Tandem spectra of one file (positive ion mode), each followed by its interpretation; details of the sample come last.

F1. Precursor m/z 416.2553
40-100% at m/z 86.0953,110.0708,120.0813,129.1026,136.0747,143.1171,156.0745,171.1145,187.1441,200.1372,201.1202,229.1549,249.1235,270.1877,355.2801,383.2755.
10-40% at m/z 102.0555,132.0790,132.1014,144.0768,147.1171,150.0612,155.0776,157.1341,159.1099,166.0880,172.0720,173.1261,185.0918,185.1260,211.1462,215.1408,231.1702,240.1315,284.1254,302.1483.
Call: Small ions: 147.1171 C11H15+, 132.1014 C6H14NO2+, 129.1026 C6H13N2O+, 110.0708 C5H8N3+. Possible markers: 110.0708 (histidine immonium). No confident formula. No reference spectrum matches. Retention time: 202 s.

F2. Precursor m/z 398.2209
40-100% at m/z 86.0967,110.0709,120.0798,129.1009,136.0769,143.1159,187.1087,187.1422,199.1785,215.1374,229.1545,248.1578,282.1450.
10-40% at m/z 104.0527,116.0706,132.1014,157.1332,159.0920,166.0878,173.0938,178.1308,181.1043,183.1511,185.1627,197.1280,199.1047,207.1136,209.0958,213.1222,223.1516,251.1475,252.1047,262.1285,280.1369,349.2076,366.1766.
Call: Small ions: 159.0920 C10H11N2+, 157.1332 C8H17N2O+, 132.1014 C6H14NO2+, 116.0706 C5H10NO2+, 110.0709 C5H8N3+, 86.0967 C5H12N+. Possible markers: 159.0920 (tryptophan immonium), 110.0709 (histidine immonium), 86.0967 (leucine or isoleucine immonium). No confident formula. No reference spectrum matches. Retention time: 202 s.

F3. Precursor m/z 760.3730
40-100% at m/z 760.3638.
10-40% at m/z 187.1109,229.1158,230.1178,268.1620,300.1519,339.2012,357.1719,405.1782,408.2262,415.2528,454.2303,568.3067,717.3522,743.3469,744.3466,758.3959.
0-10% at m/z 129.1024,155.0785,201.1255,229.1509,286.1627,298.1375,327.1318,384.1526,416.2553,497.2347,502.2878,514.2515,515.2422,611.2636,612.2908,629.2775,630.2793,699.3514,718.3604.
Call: Neutral losses: NH3 to 743.3469, C2H2O to 718.3604. Small ions: 129.1024 C6H13N2O+. No confident formula. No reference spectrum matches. Retention time: 201 s.

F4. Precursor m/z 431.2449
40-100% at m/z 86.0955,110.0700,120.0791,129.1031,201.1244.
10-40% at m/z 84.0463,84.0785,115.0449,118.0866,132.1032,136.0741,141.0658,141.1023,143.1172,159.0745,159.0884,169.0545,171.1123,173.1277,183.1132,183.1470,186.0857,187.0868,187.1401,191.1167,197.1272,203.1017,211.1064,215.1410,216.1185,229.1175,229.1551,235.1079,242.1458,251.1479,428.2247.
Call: Small ions: 171.1123 C8H15N2O2+, 141.1023 C7H13N2O+, 141.0658 C6H9N2O2+, 118.0866 C5H12NO2+. No confident formula. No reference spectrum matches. Retention time: 199 s.

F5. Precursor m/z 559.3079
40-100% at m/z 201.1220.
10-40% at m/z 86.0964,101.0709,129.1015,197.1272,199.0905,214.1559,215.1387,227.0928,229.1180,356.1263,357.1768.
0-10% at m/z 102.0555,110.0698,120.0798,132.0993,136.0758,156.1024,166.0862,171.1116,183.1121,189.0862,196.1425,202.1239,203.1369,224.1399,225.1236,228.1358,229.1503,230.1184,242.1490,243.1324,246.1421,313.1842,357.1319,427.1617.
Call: Tentative composition C24H43N6O9+. This scan alone may not settle the call. Retention time: 205 s.
Peak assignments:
- m/z 86.0964 C5H12N+
- m/z 101.0709 C4H9N2O+
- m/z 102.0555 C4H8NO2+
- m/z 120.0798 C8H10N+
- m/z 129.1015 C6H13N2O+
- m/z 136.0758 C8H10NO+
- m/z 156.1024 C8H14NO2+
- m/z 166.0862 C9H12NO2+
- m/z 171.1116 C8H15N2O2+
- m/z 183.1121 C9H15N2O2+
- m/z 189.0862 C7H13N2O4+
- m/z 197.1272 C10H17N2O2+
- m/z 201.1220 C9H17N2O3+
- m/z 215.1387 C10H19N2O3+
- m/z 225.1236 C11H17N2O3+
- m/z 227.0928 C12H11N4O+
- m/z 229.1180 C10H17N2O4+
- m/z 242.1490 C11H20N3O3+
- m/z 313.1842 C13H29O8+
- m/z 357.1768 C15H25N4O6+

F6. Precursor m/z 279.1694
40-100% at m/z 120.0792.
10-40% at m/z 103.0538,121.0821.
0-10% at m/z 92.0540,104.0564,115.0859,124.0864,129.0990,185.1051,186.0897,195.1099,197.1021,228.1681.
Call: Ion formula C15H23N2O3+; adduct and structure open. Retention time: 201 s.

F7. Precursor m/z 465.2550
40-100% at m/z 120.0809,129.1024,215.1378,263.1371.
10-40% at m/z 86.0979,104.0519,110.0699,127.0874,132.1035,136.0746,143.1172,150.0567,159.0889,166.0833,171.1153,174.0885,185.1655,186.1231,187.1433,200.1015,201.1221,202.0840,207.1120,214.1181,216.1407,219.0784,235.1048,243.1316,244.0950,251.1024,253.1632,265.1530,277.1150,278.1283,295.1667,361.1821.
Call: Small ions: 129.1024 C6H13N2O+, 120.0809 C8H10N+. Possible markers: 120.0809 (phenylalanine immonium). No confident formula. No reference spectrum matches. Retention time: 197 s.

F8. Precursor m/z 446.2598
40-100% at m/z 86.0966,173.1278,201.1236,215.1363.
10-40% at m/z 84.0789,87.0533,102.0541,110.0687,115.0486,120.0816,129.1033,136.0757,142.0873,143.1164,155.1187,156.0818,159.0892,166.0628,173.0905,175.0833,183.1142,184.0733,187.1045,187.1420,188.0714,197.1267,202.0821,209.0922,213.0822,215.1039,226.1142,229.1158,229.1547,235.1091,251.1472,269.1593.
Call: Small ions: 136.0757 C8H10NO+, 102.0541 C4H8NO2+, 86.0966 C5H12N+. Possible markers: 136.0757 (tyrosine immonium). No confident formula. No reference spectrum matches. Retention time: 198 s.

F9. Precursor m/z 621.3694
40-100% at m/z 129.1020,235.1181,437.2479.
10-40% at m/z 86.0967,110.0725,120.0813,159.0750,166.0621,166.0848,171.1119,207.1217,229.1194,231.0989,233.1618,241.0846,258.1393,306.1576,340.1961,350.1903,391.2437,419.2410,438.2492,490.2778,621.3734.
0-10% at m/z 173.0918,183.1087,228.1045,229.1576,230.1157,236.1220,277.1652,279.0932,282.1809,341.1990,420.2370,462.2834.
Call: C29H49N8O7+; most likely C29H48N8O7 as [M+H]+. No structure assigned. Class: Polypeptides. Retention time: 198 s.
Peak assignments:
- m/z 86.0967 C5H12N+
- m/z 120.0813 C8H10N+
- m/z 129.1020 C6H13N2O+
- m/z 166.0621 C9H10O3+•
- m/z 166.0848 C7H10N4O+•
- m/z 171.1119 C8H15N2O2+
- m/z 173.0918 C7H13N2O3+
- m/z 183.1087 C4H15N4O4+
- m/z 207.1217 C9H19O5+
- m/z 229.1194 C11H13N6+
- m/z 229.1576 C16H21O+
- m/z 231.0989 C10H11N6O+
- m/z 241.0846 C15H13O3+
- m/z 258.1393 C6H20N5O6+
- m/z 282.1809 C14H24N3O3+
- m/z 420.2370 C23H34NO6+
- m/z 437.2479 C20H33N6O5+
- m/z 621.3734 precursor

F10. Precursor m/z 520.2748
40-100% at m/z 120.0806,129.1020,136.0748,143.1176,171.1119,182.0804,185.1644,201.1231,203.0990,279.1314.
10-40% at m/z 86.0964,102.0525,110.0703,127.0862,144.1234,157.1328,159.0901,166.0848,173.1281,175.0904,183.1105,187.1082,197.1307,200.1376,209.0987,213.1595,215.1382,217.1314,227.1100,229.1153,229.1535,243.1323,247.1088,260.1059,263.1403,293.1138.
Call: Tentative composition C25H38N5O7+. This scan alone may not settle the call. Retention time: 200 s.
Peak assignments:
- m/z 86.0964 C5H12N+
- m/z 110.0703 C5H8N3+
- m/z 120.0806 C8H10N+
- m/z 127.0862 C6H11N2O+
- m/z 129.1020 C6H13N2O+
- m/z 136.0748 C8H10NO+
- m/z 143.1176 C7H15N2O+
- m/z 157.1328 C8H17N2O+
- m/z 166.0848 C7H10N4O+•
- m/z 171.1119 C8H15N2O2+
- m/z 173.1281 C8H17N2O2+
- m/z 182.0804 C9H12NO3+
- m/z 183.1105 C7H13N5O+•
- m/z 185.1644 C10H21N2O+
- m/z 187.1082 C8H15N2O3+
- m/z 201.1231 C9H17N2O3+
- m/z 213.1595 C11H21N2O2+
- m/z 215.1382 C10H19N2O3+
- m/z 217.1314 C11H15N5+•
- m/z 229.1535 C11H21N2O3+
- m/z 243.1323 C9H17N5O3+•
- m/z 247.1088 C16H13N3+•
- m/z 260.1059 C18H14NO+
- m/z 263.1403 C17H17N3+•
- m/z 293.1138 C14H17N2O5+

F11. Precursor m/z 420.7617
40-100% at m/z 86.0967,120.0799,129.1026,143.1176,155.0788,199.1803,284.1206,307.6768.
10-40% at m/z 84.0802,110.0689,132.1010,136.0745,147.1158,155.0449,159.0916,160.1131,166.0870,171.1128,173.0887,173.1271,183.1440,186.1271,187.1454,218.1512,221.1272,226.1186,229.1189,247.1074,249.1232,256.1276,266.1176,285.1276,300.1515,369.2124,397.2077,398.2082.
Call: Small ions: 171.1128 C8H15N2O2+, 159.0916 C10H11N2+, 155.0449 C6H7N2O3+, 143.1176 C7H15N2O+, 129.1026 C6H13N2O+, 120.0799 C8H10N+, 86.0967 C5H12N+, 84.0802 C5H10N+. Possible markers: 159.0916 (tryptophan immonium), 120.0799 (phenylalanine immonium), 86.0967 (leucine or isoleucine immonium). No confident formula. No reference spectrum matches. Retention time: 199 s.

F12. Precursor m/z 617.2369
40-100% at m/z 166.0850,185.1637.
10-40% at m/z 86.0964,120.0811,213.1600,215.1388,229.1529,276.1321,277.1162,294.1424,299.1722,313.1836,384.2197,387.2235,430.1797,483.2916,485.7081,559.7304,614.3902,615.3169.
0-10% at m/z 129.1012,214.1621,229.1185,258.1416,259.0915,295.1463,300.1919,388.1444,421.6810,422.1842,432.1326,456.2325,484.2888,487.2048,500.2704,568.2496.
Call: Small ions: 120.0811 C8H10N+, 86.0964 C5H12N+. Possible markers: 120.0811 (phenylalanine immonium). No confident formula. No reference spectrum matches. Retention time: 203 s.

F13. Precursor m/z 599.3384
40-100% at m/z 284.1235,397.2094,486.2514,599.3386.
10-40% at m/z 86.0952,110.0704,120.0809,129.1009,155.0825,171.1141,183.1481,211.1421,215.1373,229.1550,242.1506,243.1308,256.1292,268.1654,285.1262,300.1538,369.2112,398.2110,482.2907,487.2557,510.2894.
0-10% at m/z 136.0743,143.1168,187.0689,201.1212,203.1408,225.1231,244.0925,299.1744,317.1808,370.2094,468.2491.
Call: C27H47N6O9+; most likely C27H46N6O9 as [M+H]+. No structure assigned. Retention time: 200 s.
Peak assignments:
- m/z 110.0704 C5H8N3+
- m/z 120.0809 C8H10N+
- m/z 143.1168 C7H15N2O+
- m/z 183.1481 C10H19N2O+
- m/z 211.1421 C9H17N5O+•
- m/z 225.1231 C11H17N2O3+
- m/z 229.1550 C11H21N2O3+
- m/z 244.0925 C9H14N3O5+
- m/z 256.1292 C11H18N3O4+
- m/z 268.1654 C13H22N3O3+
- m/z 284.1235 C12H18N3O5+
- m/z 299.1744 C18H23N2O2+
- m/z 300.1538 C13H22N3O5+
- m/z 317.1808 C13H25N4O5+
- m/z 397.2094 C20H31NO7+•
- m/z 468.2491 C26H34N3O5+
- m/z 510.2894 C24H40N5O7+ loss of C3H7NO2
- m/z 599.3386 precursor

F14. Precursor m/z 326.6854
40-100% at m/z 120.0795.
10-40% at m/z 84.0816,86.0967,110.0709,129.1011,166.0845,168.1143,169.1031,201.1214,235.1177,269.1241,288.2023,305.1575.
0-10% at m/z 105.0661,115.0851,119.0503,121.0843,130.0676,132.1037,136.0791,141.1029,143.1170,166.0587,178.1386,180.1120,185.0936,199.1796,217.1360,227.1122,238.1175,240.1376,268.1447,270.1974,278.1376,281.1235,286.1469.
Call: Small ions: 110.0709 C5H8N3+, 105.0661 C3H9N2O2+, 86.0967 C5H12N+. Possible markers: 110.0709 (histidine immonium), 86.0967 (leucine or isoleucine immonium). No confident formula. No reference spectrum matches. Retention time: 204 s.

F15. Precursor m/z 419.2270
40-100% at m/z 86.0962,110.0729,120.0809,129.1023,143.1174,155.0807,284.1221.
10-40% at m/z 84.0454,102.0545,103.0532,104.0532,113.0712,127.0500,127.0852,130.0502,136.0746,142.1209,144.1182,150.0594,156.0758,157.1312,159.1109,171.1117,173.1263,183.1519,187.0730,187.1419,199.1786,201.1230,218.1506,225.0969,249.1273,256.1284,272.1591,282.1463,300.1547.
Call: Small ions: 156.0758 C6H10N3O2+, 143.1174 C7H15N2O+, 130.0502 C5H8NO3+, 129.1023 C6H13N2O+, 127.0500 C5H7N2O2+, 120.0809 C8H10N+, 113.0712 C5H9N2O+, 102.0545 C4H8NO2+, 86.0962 C5H12N+. Possible markers: 120.0809 (phenylalanine immonium), 86.0962 (leucine or isoleucine immonium). No confident formula. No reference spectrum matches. Retention time: 203 s.

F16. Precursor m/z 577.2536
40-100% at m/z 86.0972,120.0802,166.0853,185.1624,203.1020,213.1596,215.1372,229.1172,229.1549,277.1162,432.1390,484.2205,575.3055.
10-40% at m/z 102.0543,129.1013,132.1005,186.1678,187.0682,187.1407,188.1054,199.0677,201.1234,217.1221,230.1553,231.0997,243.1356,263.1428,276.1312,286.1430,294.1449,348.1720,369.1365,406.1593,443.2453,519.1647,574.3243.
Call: Small ions: 120.0802 C8H10N+, 102.0543 C4H8NO2+. Possible markers: 120.0802 (phenylalanine immonium). No confident formula. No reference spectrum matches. Retention time: 198 s.

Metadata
Organism: Homo sapiens
MS platform: maXis
Preparation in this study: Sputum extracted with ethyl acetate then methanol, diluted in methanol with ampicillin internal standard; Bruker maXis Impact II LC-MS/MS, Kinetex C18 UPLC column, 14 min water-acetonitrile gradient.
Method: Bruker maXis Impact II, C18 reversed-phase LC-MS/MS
Extract: ethyl acetate and methanol
Material: sputum
Clinical group: cystic fibrosis
Project: Longitudinal CF Sputum Samples
Accession: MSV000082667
